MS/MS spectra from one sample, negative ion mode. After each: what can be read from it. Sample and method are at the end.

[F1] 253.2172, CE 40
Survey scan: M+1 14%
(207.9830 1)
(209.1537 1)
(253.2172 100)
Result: Best ion formula, uncertain: C16H29O2-. A better scan would help confirm this. (p = 0.86). Elutes at 439 s.
Fragment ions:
209.1537 C13H21O2- loss of C3H8
253.2172 precursor

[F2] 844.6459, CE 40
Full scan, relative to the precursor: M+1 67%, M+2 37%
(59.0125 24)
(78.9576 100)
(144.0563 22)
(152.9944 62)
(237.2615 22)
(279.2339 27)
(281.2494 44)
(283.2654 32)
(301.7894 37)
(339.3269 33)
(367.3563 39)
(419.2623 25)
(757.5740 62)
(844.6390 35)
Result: Best ion formula, uncertain: C48H91ClNO8-. This ion alone may not settle the call. Elutes at 440 s.

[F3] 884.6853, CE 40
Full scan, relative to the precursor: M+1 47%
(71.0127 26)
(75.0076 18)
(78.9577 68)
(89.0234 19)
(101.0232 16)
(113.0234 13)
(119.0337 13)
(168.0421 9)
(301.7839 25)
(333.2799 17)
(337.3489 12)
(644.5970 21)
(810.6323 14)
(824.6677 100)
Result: Best ion formula, uncertain: C50H94NO11-. A better scan would help confirm this. Elutes at 442 s.

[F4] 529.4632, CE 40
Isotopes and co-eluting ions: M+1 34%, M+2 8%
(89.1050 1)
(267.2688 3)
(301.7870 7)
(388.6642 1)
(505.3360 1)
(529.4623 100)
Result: Best ion formula, uncertain: C35H61O3-. Elutes at 443 s.

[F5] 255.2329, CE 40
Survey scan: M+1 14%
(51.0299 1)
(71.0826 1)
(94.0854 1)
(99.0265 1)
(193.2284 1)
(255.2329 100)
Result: Best ion formula, uncertain: C16H31O2-. A better scan would help confirm this. Elutes at 443 s.

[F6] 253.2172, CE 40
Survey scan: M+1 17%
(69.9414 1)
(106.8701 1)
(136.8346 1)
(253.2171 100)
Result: Best ion formula, uncertain: C16H29O2-. A better scan would help confirm this. Elutes at 443 s.

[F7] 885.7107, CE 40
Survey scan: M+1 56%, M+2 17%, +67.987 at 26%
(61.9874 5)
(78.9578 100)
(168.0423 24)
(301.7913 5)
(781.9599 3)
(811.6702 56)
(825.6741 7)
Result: Composition C50H98N2O8P-; not identified further. Elutes at 444 s.

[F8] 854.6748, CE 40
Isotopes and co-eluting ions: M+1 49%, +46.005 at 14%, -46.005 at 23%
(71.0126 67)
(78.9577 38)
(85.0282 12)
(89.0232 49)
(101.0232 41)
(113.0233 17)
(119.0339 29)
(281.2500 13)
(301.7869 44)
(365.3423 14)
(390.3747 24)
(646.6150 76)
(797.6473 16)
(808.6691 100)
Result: Composition C49H92NO10-; not identified further. Elutes at 444 s.

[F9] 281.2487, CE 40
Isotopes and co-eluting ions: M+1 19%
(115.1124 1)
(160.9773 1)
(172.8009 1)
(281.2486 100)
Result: Best ion formula, uncertain: C18H33O2-. Possibly formed in the source. Elutes at 445 s.

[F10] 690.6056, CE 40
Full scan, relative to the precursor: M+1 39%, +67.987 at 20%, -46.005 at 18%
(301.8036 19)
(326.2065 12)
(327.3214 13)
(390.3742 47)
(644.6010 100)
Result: Composition C43H80NO5-; not identified further. Elutes at 445 s.

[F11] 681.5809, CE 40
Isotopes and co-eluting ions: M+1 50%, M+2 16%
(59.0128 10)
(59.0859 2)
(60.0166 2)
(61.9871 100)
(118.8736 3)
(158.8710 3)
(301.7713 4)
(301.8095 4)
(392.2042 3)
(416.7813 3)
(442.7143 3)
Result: Reads as inorganic or metal-containing ion. A better scan would help confirm this. (p = 0.78). Elutes at 445 s.

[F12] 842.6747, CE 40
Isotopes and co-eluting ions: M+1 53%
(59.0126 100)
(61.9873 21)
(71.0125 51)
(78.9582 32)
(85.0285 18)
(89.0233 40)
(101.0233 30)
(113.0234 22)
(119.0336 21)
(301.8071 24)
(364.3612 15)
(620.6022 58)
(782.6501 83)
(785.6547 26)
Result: Composition C48H92NO10-; not identified further. Elutes at 446 s.

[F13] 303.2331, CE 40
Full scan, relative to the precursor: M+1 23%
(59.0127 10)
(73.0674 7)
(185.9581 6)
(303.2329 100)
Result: Best ion formula, uncertain: C20H31O2-. Possibly formed in the source. Elutes at 446 s.

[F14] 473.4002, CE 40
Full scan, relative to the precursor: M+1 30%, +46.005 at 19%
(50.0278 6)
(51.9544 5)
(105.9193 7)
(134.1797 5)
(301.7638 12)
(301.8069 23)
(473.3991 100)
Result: Best ion formula, uncertain: C31H53O3-. A better scan would help confirm this. Elutes at 447 s.

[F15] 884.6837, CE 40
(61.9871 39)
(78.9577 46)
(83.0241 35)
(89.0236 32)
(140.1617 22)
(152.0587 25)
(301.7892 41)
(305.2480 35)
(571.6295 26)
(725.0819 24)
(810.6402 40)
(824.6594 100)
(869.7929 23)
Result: Best ion formula, uncertain: C50H94NO11-. Elutes at 447 s.

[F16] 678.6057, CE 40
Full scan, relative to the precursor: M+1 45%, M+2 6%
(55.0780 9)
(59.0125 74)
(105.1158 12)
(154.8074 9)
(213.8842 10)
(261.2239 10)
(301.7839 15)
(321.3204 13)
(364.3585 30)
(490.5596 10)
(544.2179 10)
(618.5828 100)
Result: Best ion formula, uncertain: C42H80NO5-. A better scan would help confirm this. (p = 0.89). Elutes at 447 s.
Fragment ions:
364.3585 C24H46NO-
618.5828 C40H76NO3- loss of C2H4O2

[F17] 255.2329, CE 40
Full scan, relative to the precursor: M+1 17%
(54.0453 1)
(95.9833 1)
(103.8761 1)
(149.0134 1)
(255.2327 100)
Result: Best ion formula, uncertain: C16H31O2-. A better scan would help confirm this. Elutes at 448 s.

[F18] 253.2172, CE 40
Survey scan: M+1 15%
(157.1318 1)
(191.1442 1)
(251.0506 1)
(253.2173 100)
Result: Best ion formula, uncertain: C16H29O2-. A better scan would help confirm this. Elutes at 448 s.

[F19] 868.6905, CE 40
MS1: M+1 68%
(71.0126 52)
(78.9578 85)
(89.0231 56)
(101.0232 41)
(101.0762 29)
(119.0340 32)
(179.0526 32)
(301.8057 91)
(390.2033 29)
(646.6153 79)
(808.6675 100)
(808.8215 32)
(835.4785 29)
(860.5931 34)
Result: Composition C50H94NO10-; not identified further. Elutes at 448 s.

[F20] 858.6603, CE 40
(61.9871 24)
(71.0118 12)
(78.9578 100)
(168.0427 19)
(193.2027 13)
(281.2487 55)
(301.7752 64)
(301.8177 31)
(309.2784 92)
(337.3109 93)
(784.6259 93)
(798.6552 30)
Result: Composition C48H93NO9P-; not identified further. Elutes at 448 s.

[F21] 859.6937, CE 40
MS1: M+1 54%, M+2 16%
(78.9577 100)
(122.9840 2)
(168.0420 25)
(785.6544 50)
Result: Composition C48H96N2O8P-; not identified further. Elutes at 448 s.

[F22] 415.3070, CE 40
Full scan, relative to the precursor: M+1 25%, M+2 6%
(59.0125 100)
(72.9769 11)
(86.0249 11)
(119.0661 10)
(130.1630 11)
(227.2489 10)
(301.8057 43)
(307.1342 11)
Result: Best ion formula, uncertain: C23H43O6-. A better scan would help confirm this. Much of the strong signal is not assigned to this ion. Elutes at 449 s.

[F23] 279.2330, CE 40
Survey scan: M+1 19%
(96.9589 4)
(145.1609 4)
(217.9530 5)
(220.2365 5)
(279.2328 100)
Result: Best ion formula, uncertain: C18H31O2-. Possibly formed in the source. Elutes at 449 s.

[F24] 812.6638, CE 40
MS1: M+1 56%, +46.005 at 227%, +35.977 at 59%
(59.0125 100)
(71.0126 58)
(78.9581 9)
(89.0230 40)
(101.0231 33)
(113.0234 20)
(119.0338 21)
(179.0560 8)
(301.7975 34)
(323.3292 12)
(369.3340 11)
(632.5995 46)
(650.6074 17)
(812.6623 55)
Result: Composition C47H90NO9-; not identified further. Elutes at 451 s.

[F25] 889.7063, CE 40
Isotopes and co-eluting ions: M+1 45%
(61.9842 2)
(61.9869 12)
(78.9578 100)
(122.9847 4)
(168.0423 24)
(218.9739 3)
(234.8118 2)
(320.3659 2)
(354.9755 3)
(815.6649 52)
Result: Composition C49H98N2O9P-; not identified further. Elutes at 451 s.

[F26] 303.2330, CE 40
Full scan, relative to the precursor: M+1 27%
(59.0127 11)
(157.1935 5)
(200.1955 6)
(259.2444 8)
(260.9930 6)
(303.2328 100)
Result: Composition C20H31O2-; not identified further. A better scan would help confirm this. Elutes at 451 s.

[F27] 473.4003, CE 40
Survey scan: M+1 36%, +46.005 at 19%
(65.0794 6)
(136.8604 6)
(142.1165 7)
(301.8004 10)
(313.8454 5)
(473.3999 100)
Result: Best ion formula, uncertain: C31H53O3-. A better scan would help confirm this. Elutes at 451 s.

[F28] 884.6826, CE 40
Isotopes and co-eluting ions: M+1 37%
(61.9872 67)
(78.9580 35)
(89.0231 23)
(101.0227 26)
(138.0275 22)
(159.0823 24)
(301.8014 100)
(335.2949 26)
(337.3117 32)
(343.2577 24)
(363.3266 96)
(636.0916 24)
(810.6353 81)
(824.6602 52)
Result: Best ion formula, uncertain: C50H94NO11-. A better scan would help confirm this. Elutes at 452 s.

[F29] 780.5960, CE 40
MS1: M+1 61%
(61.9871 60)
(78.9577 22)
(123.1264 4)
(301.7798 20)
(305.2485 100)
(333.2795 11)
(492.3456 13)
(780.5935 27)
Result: Best ion formula, uncertain: C45H83NO7P-. Likely class: Glycerophospholipids. (p = 0.85). Elutes at 452 s.
Fragment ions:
305.2485 C20H33O2-
333.2795 C22H37O2-
492.3456 C25H51NO6P-
780.5935 precursor

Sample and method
Source: Homo sapiens; Rickettsia parkeri
Mass spectrometer: Thermo Q Exactive HF hybrid Orbitrap
Run details: strain: A549; time: 4 days; material: A549 cells; treatment: Rickettsia parkeri infection
Title: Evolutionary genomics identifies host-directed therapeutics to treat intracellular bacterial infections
